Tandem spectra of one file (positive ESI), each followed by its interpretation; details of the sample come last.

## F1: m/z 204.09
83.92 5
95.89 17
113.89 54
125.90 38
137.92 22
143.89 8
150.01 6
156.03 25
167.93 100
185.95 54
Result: Tentative composition C8H14NO5+. This spectrum alone may not be enough to confirm it. RT 21.5 min. Collision energy 35.

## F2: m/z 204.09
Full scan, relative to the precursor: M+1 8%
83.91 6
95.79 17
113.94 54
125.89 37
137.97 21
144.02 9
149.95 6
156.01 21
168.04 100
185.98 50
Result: Tentative composition C8H14NO5+. This spectrum alone may not be enough to confirm it. RT 21.5 min. Collision energy 35.

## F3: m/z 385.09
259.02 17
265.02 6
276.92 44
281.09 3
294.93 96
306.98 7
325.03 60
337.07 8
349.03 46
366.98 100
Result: Tentative composition C20H17O8+. This spectrum alone may not be enough to confirm it. RT 21.7 min. Collision energy 35.

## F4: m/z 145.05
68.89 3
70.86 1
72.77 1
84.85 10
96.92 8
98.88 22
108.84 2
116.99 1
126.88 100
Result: Tentative composition C6H9O4+. This spectrum alone may not be enough to confirm it. RT 21.8 min. Collision energy 35.

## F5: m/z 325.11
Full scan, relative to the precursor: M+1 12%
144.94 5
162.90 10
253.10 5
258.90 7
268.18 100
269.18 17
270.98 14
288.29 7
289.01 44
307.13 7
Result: Tentative composition C12H21O10+. This spectrum alone may not be enough to confirm it. RT 21.9 min. Collision energy 35.

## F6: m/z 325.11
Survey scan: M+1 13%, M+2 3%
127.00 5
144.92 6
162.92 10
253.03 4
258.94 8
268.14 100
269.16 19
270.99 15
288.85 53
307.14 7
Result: Tentative composition C12H21O10+. This spectrum alone may not be enough to confirm it. RT 21.9 min. Collision energy 35.

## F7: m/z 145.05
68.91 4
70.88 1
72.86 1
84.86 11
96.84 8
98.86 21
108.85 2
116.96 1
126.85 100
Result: Tentative composition C6H9O4+. This spectrum alone may not be enough to confirm it. RT 22.0 min. Collision energy 35.

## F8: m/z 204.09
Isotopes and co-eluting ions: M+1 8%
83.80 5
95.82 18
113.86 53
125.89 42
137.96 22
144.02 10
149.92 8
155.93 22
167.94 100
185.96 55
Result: Tentative composition C8H14NO5+. This spectrum alone may not be enough to confirm it. RT 22.0 min. Collision energy 35.

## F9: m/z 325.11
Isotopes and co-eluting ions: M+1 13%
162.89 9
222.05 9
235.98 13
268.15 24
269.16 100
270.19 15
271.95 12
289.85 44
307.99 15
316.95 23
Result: Tentative composition C12H21O10+. This spectrum alone may not be enough to confirm it. RT 22.0 min. Collision energy 35.

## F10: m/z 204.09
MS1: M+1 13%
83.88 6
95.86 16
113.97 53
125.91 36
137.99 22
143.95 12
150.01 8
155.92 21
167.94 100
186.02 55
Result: Tentative composition C8H14NO5+. This spectrum alone may not be enough to confirm it. RT 22.1 min. Collision energy 35.

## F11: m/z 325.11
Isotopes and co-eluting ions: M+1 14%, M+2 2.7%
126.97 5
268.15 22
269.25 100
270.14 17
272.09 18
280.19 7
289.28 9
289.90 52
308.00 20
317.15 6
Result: Tentative composition C12H21O10+. This spectrum alone may not be enough to confirm it. RT 22.2 min. Collision energy 35.

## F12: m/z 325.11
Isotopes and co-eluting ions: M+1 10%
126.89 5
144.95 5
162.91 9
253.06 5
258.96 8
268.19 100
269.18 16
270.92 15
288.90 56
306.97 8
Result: Tentative composition C12H21O10+. This spectrum alone may not be enough to confirm it. RT 22.3 min. Collision energy 35.

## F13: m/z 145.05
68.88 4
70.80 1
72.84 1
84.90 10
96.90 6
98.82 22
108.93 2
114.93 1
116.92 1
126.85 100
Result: Tentative composition C6H9O4+. This spectrum alone may not be enough to confirm it. RT 22.3 min. Collision energy 35.

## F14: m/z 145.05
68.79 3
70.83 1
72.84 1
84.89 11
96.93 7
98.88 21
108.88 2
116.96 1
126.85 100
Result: Tentative composition C6H9O4+. This spectrum alone may not be enough to confirm it. RT 22.4 min. Collision energy 35.

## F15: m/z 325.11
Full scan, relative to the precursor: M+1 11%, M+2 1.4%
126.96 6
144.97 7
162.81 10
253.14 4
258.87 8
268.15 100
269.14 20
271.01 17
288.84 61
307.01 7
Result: Tentative composition C12H21O10+. This spectrum alone may not be enough to confirm it. RT 22.5 min. Collision energy 35.

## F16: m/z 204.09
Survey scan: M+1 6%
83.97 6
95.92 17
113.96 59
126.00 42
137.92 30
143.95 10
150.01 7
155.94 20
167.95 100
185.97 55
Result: Tentative composition C8H14NO5+. This spectrum alone may not be enough to confirm it. RT 22.5 min. Collision energy 35.

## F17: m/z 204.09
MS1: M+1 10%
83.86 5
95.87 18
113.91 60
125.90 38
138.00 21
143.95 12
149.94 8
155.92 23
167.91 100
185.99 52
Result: Tentative composition C8H14NO5+. This spectrum alone may not be enough to confirm it. RT 22.5 min. Collision energy 35.

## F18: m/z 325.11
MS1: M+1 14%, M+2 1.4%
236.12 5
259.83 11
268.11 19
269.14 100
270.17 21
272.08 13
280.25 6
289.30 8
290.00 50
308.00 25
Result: Tentative composition C12H21O10+. This spectrum alone may not be enough to confirm it. RT 22.6 min. Collision energy 35.

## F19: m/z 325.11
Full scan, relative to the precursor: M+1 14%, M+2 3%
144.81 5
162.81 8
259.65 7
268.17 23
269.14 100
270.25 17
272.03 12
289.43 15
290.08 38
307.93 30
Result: Tentative composition C12H21O10+. This spectrum alone may not be enough to confirm it. RT 22.7 min. Collision energy 35.

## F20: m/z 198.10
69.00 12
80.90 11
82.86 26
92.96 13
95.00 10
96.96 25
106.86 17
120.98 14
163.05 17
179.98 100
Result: Tentative composition C6H16NO6+. This spectrum alone may not be enough to confirm it. RT 22.7 min. Collision energy 35.

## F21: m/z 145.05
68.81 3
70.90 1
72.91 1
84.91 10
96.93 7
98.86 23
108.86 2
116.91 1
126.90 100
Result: Tentative composition C6H9O4+. This spectrum alone may not be enough to confirm it. RT 22.8 min. Collision energy 35.

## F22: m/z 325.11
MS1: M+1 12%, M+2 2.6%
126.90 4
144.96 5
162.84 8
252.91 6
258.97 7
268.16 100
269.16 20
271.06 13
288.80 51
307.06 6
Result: Tentative composition C12H21O10+. This spectrum alone may not be enough to confirm it. RT 22.9 min. Collision energy 35.

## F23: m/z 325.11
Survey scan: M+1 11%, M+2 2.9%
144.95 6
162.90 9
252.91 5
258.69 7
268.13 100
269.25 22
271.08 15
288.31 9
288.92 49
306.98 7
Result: Tentative composition C12H21O10+. This spectrum alone may not be enough to confirm it. RT 23.0 min. Collision energy 35.

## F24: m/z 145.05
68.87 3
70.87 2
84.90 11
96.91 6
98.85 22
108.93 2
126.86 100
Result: Tentative composition C6H9O4+. This spectrum alone may not be enough to confirm it. RT 23.0 min. Collision energy 35.

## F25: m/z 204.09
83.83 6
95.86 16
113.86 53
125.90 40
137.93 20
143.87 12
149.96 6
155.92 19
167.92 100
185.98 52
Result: Tentative composition C8H14NO5+. This spectrum alone may not be enough to confirm it. RT 23.1 min. Collision energy 35.

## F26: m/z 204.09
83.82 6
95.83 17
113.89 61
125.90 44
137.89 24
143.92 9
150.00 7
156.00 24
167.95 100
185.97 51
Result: Tentative composition C8H14NO5+. This spectrum alone may not be enough to confirm it. RT 23.1 min. Collision energy 35.

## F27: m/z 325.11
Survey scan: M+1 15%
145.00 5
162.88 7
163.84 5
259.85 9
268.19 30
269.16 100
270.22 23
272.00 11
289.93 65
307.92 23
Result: Tentative composition C12H21O10+. This spectrum alone may not be enough to confirm it. RT 23.2 min. Collision energy 35.

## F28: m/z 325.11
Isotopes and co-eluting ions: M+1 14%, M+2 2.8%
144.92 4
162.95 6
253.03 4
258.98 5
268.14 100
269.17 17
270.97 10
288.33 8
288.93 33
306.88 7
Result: Tentative composition C12H21O10+. This spectrum alone may not be enough to confirm it. RT 23.4 min. Collision energy 35.

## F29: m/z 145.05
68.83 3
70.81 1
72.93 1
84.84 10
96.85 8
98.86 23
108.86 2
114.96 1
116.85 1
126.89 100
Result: Tentative composition C6H9O4+. This spectrum alone may not be enough to confirm it. RT 23.5 min. Collision energy 35.

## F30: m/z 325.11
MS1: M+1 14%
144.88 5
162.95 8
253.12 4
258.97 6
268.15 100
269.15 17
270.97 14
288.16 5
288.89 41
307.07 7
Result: Tentative composition C12H21O10+. This spectrum alone may not be enough to confirm it. RT 23.5 min. Collision energy 35.

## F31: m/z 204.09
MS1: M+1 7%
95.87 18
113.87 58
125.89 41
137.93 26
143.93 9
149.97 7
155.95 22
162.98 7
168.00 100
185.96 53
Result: Tentative composition C8H14NO5+. This spectrum alone may not be enough to confirm it. RT 23.5 min. Collision energy 35.

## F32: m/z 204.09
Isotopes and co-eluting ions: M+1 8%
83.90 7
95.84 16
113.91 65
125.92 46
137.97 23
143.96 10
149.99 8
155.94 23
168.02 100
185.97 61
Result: Tentative composition C8H14NO5+. This spectrum alone may not be enough to confirm it. RT 23.6 min. Collision energy 35.

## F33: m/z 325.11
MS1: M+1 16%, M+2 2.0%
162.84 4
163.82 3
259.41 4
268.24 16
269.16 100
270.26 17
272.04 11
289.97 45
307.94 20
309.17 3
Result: Tentative composition C12H21O10+. This spectrum alone may not be enough to confirm it. RT 23.7 min. Collision energy 35.

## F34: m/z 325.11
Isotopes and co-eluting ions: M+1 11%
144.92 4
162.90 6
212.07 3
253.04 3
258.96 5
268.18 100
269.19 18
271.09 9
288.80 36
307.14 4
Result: Tentative composition C12H21O10+. This spectrum alone may not be enough to confirm it. RT 23.9 min. Collision energy 35.

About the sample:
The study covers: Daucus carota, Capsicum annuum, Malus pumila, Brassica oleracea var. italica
Instrument: LTQ-FT (Thermo Fisher Scientific)
Sample: tissue: flesh of fruit; organism: Vitis sp.; isolate: KDRI2022_SE62_KP007
Project: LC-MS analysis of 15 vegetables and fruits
